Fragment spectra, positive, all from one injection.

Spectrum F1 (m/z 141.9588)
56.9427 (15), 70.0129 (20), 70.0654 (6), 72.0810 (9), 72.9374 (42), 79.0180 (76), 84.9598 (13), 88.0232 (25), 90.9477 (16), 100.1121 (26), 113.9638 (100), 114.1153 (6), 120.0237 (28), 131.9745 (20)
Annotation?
Reads as iron adduct ion (FeC3H4NO2+). RT 240 s.

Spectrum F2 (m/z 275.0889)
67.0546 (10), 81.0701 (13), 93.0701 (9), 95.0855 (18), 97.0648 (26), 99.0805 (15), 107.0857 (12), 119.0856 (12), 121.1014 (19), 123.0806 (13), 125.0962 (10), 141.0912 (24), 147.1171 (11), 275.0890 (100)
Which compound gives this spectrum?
[M+Na]+ of C13H16O5, probably CCOC(=O)C1CC(=O)C(=C(O)C2CC2)C(=O)C1. RT 242 s.
Peak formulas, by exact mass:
m/z 275.0890 C13H16NaO5+ (precursor)
m/z 147.1171 C11H15+ loss of C2HNaO5
m/z 141.0912 C8H13O2+ loss of C5H3NaO3
m/z 125.0962 C8H13O+ loss of C5H3NaO4
m/z 123.0806 C8H11O+ loss of C5H5NaO4
m/z 121.1014 C9H13+ loss of C4H3NaO5
m/z 119.0856 C9H11+ loss of C4H5NaO5
m/z 107.0857 C8H11+ loss of C5H5NaO5
m/z 99.0805 C6H11O+ loss of C7H5NaO4
m/z 97.0648 C6H9O+ loss of C7H7NaO4
m/z 95.0855 C7H11+ loss of C6H5NaO5
m/z 93.0701 C7H9+ loss of C6H7NaO5
m/z 81.0701 C6H9+ loss of C7H7NaO5
m/z 67.0546 C5H7+
Candidates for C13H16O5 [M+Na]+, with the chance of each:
CCOC(=O)C1CC(=O)C(=C(O)C2CC2)C(=O)C1, p=0.81
none of these, p=0.19

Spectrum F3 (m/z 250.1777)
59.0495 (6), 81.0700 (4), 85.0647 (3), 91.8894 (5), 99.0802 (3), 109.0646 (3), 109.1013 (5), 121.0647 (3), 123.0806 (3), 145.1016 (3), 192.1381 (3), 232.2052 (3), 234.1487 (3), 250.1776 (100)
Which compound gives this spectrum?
Tentatively 13-aminotridec-8-enoic acid, NCCCCC=CCCCCCCC(=O)O or a related isomer (C13H25NO2, [M+Na]+). Class: Fatty Acyls. This ion alone may not settle the call. RT 242 s.
Peak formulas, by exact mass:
m/z 250.1776 C13H25NNaO2+ (precursor)
m/z 145.1016 C11H13+ loss of C2H12NNaO2
m/z 123.0806 C8H11O+ loss of C5H14NNaO
m/z 121.0647 C8H9O+ loss of C5H16NNaO
m/z 109.1013 C8H13+ loss of C5H12NNaO2
m/z 109.0646 C7H9O+ loss of C6H16NNaO
m/z 99.0802 C6H11O+ loss of C7H14NNaO
m/z 85.0647 C5H9O+ loss of C8H16NNaO
m/z 81.0700 C6H9+ loss of C7H16NNaO2
m/z 59.0495 C3H7O+ loss of C10H18NNaO

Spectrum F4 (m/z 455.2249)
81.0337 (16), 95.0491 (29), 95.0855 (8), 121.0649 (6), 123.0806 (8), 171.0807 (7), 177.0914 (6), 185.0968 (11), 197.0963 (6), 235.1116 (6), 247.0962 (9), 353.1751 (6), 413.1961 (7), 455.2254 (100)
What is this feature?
Ion formula probably C21H36NaO9+. This scan alone may not settle the call. RT 243 s.
Peak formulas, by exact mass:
m/z 455.2254 C21H36NaO9+ (precursor)
m/z 247.0962 C14H15O4+
m/z 235.1116 C17H15O+
m/z 197.0963 C14H13O+
m/z 185.0968 C13H13O+
m/z 177.0914 C11H13O2+
m/z 171.0807 C12H11O+
m/z 123.0806 C8H11O+
m/z 121.0649 C8H9O+
m/z 95.0855 C7H11+
m/z 95.0491 C6H7O+
m/z 81.0337 C5H5O+

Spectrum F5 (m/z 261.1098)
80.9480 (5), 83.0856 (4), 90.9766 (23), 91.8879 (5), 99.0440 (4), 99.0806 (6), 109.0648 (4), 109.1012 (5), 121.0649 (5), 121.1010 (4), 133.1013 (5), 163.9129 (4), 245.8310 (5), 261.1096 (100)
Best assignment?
Fragments with one fitting formula: 133.1013 C10H13+, 121.1010 C9H13+, 121.0649 C8H9O+, 109.1012 C8H13+, 109.0648 C7H9O+, 99.0806 C6H11O+, 99.0440 C5H7O2+, 83.0856 C6H11+. RT 244 s.

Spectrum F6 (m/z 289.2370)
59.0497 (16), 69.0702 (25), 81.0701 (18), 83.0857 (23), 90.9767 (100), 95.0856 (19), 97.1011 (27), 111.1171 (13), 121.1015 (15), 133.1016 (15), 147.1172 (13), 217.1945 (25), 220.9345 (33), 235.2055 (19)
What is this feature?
C16H33O4+; most likely C16H32O4 as [M+H]+. No structure assigned. RT 245 s.
Peak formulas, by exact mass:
m/z 235.2055 C16H27O+ loss of 3 H2O
m/z 217.1945 C16H25+ loss of H8O4
m/z 147.1172 C11H15+ loss of C5H18O4
m/z 133.1016 C10H13+ loss of C6H20O4
m/z 121.1015 C9H13+ loss of C7H20O4
m/z 111.1171 C8H15+ loss of C8H18O4
m/z 97.1011 C7H13+ loss of C9H20O4
m/z 95.0856 C7H11+ loss of C9H22O4
m/z 83.0857 C6H11+
m/z 81.0701 C6H9+
m/z 69.0702 C5H9+
m/z 59.0497 C3H7O+

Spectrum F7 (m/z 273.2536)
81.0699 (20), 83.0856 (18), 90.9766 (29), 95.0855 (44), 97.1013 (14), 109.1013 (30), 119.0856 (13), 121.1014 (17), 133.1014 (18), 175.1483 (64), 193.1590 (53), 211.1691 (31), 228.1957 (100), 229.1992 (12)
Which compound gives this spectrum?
Precursor loses C2H7N to 228.1957. Fragments with one fitting formula: 109.1013 C8H13+, 97.1013 C7H13+, 95.0855 C7H11+, 83.0856 C6H11+, 81.0699 C6H9+. Ranked ion formulas (unconfirmed): C15H33N2O2+ (score 0.12, explains 62%). RT 247 s.

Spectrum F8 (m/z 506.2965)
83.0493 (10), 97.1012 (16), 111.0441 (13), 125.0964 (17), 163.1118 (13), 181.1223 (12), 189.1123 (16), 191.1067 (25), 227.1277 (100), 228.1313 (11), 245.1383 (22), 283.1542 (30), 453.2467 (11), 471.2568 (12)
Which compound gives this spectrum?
C24H44NO10+; most likely C24H40O10 as [M+NH4]+. No structure assigned. RT 247 s.
Peak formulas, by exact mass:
m/z 283.1542 C15H23O5+
m/z 245.1383 C12H21O5+
m/z 227.1277 C12H19O4+
m/z 191.1067 C12H15O2+
m/z 189.1123 C9H17O4+
m/z 181.1223 C11H17O2+
m/z 163.1118 C11H15O+
m/z 125.0964 C8H13O+
m/z 111.0441 C6H7O2+
m/z 97.1012 C7H13+
m/z 83.0493 C5H7O+

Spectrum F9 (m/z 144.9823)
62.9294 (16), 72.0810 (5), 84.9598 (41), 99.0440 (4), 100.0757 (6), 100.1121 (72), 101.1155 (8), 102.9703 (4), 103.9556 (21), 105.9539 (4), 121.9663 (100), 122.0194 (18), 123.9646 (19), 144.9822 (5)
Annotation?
Reads as inorganic or metal-containing ion. RT 248 s.

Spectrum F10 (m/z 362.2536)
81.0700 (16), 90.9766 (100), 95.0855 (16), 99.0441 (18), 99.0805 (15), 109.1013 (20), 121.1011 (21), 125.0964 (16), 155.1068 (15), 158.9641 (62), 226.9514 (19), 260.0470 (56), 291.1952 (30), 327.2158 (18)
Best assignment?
C18H36NO6+; most likely C18H32O6 as [M+NH4]+. No structure assigned. RT 249 s.
Peak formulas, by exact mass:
m/z 291.1952 C18H27O3+ loss of H9NO3
m/z 155.1068 C9H15O2+
m/z 125.0964 C8H13O+
m/z 121.1011 C9H13+
m/z 109.1013 C8H13+
m/z 99.0805 C6H11O+
m/z 99.0441 C5H7O2+
m/z 95.0855 C7H11+
m/z 81.0700 C6H9+

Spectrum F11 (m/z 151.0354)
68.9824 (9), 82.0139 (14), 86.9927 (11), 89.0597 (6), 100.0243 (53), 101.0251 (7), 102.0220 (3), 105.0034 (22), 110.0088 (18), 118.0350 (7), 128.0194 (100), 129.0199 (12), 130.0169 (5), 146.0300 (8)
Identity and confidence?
Reads as magnesium adduct ion (MgC5H7N2O2+). RT 250 s.

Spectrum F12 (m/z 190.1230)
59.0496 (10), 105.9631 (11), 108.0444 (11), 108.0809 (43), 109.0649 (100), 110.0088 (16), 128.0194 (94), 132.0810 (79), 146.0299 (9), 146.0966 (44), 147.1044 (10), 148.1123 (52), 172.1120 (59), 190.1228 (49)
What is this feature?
C12H16NO+; most likely C12H15NO as [M+H]+. No structure assigned. RT 251 s.
Peak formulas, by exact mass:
m/z 190.1228 C12H16NO+ (precursor)
m/z 172.1120 C12H14N+ loss of H2O
m/z 148.1123 C10H14N+ loss of C2H2O
m/z 147.1044 C10H13N+•
m/z 146.0966 C10H12N+ loss of C2H4O
m/z 132.0810 C9H10N+ loss of C3H6O
m/z 109.0649 C7H9O+ loss of C5H7N
m/z 108.0809 C7H10N+ loss of C5H6O
m/z 108.0444 C6H6NO+ loss of C6H10
m/z 59.0496 C3H7O+ loss of C9H9N

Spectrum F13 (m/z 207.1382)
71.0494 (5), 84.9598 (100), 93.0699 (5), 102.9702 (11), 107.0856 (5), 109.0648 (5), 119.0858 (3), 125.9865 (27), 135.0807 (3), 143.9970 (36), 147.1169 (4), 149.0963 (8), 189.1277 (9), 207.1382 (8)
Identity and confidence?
The ion is C13H19O2+. This scan alone may not settle the call. Some main peaks are unassigned, so the spectrum may be mixed. RT 251 s.

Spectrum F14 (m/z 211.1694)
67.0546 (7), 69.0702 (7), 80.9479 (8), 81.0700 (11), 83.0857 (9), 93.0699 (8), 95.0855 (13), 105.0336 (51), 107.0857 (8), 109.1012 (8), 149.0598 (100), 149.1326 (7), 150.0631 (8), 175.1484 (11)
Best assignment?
C13H23O2+; most likely C13H22O2 as [M+H]+. No structure assigned. Some main peaks are unassigned, so the spectrum may be mixed. RT 252 s.

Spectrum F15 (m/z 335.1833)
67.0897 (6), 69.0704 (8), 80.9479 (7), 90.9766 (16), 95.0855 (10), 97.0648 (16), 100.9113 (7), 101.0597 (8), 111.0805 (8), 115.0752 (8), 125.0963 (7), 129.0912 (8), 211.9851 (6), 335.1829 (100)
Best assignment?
C17H28NaO5+; most likely C17H28O5 as [M+Na]+. No structure assigned. This scan alone may not settle the call. RT 253 s.
Peak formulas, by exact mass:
m/z 335.1829 C17H28NaO5+ (precursor)
m/z 129.0912 C7H13O2+
m/z 125.0963 C8H13O+
m/z 115.0752 C6H11O2+
m/z 111.0805 C7H11O+
m/z 101.0597 C5H9O2+
m/z 97.0648 C6H9O+
m/z 95.0855 C7H11+
m/z 69.0704 C5H9+
